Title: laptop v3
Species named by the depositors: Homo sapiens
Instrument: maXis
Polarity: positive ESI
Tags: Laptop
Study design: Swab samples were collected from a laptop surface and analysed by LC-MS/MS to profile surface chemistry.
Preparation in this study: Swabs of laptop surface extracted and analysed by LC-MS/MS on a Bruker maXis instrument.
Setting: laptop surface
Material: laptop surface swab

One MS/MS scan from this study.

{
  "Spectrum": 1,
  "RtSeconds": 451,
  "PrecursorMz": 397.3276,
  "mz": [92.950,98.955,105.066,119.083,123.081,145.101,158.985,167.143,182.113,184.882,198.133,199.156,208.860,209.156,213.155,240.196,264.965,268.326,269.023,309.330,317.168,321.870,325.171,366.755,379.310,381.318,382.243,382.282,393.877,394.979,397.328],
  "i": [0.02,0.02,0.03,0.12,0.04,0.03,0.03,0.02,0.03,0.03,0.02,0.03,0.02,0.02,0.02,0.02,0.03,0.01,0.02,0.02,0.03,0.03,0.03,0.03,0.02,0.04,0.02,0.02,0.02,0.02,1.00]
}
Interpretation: Fragments with one fitting formula: 167.143 C11H19O+, 145.101 C11H13+, 123.081 C8H11O+, 105.066 C3H9N2O2+. No formula scored well. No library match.
